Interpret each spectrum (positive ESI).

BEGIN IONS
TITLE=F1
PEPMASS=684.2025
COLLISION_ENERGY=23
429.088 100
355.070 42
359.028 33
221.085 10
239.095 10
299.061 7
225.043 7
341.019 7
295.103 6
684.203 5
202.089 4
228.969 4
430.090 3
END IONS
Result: Likely siloxane background ion. Confidence 0.95. Observed at 25.4 min.

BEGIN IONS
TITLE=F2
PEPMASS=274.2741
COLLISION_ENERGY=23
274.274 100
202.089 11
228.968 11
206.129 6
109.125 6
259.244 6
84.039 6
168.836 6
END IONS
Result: Tentative composition C16H36NO2+. This scan alone may not settle the call. Observed at 25.5 min.

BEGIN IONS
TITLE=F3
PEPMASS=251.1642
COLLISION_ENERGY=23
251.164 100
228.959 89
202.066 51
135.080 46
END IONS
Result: Tentative composition C15H23O3+. This scan alone may not settle the call. Observed at 25.5 min.

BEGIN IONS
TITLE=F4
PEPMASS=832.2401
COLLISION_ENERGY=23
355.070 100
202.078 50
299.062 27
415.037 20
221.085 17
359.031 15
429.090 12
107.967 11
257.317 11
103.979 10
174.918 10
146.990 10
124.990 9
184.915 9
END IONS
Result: Likely siloxane background ion. Confidence 0.95. Observed at 25.6 min.

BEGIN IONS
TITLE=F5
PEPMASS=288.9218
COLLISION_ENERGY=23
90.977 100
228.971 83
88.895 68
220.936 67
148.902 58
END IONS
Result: Likely inorganic or metal-containing ion. Confidence 0.65. Observed at 25.6 min.

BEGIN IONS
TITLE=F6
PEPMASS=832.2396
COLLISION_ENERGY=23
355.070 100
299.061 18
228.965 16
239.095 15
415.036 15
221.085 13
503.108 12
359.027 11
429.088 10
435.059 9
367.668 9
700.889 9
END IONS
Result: Likely siloxane background ion. Confidence 0.95. Observed at 25.4 min.

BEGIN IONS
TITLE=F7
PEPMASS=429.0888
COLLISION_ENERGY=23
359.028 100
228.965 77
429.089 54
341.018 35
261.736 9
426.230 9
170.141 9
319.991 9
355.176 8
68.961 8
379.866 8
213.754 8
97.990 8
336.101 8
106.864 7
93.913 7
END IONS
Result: Likely siloxane background ion. Confidence 0.95. Observed at 25.5 min.

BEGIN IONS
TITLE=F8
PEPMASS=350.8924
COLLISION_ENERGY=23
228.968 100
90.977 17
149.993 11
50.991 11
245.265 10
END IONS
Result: Likely inorganic or metal-containing ion. This scan alone may not settle the call. Confidence 0.78. Observed at 25.4 min.

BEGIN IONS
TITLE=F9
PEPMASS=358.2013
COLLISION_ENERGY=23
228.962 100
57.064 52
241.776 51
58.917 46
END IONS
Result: Tentative composition C21H28NO4+. Much of the strong signal is not assigned to this ion. Observed at 25.5 min.

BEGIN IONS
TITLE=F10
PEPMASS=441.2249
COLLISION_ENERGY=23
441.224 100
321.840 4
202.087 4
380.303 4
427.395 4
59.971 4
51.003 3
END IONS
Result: Ion formula C24H34NaO6+; adduct and structure open. This scan alone may not settle the call. Observed at 25.5 min.

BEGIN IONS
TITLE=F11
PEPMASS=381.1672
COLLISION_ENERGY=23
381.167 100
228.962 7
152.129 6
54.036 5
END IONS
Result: Tentative composition C21H26NaO5+. Another ion of the same compound would help confirm this. Observed at 25.6 min.

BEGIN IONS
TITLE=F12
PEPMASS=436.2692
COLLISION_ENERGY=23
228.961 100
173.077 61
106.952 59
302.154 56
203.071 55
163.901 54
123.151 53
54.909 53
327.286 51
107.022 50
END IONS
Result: Tentative composition C24H38NO6+. Another ion of the same compound would help confirm this. Much of the strong signal is not assigned to this ion. Observed at 25.5 min.

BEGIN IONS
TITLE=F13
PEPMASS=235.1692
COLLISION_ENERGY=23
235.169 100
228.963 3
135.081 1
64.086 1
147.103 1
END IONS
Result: Tentative composition C15H23O2+. Observed at 25.6 min.

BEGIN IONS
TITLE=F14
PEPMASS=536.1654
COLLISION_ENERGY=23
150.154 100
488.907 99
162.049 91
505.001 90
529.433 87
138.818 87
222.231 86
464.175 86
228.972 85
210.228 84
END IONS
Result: Likely siloxane background ion. This scan alone may not settle the call. Confidence 0.93. Observed at 25.4 min.

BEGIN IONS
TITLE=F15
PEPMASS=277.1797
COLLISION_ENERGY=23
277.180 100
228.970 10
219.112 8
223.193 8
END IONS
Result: Tentative composition C17H25O3+. This scan alone may not settle the call. Observed at 25.5 min.

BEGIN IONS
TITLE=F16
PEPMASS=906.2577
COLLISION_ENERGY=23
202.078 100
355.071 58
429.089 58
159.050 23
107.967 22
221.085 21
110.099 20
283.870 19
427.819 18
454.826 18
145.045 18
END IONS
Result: Likely siloxane background ion. This scan alone may not settle the call. Confidence 0.93. The spectrum may be mixed. Observed at 25.4 min.

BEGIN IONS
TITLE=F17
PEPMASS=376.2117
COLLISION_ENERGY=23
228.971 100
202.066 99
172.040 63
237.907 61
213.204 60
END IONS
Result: Tentative composition C21H30NO5+. Much of the strong signal is not assigned to this ion. Observed at 25.5 min.

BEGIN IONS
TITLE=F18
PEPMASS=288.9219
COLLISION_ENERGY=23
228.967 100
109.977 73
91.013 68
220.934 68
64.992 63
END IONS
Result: Likely inorganic or metal-containing ion. Confidence 0.65. Observed at 25.4 min.

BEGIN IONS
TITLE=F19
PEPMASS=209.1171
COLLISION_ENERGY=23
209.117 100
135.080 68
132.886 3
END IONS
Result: Ion formula C12H17O3+; adduct and structure open. This scan alone may not settle the call. Confidence 0.96. Observed at 25.5 min.
Fragment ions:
135.080: C9H11O+ (loss of C3H6O2)
209.117: C12H17O3+ (precursor)

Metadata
Species: Homo sapiens
Instrument: Thermo Orbitrap Exploris 240
Treatment: HCMV infection (TB40/E-GFP)
Strain: HFF-hTERT fibroblasts
Material: cultured fibroblast cells
Time: 48 hours post infection
Sample: sample source: Primary human fibroblast cells (HFF)
Study: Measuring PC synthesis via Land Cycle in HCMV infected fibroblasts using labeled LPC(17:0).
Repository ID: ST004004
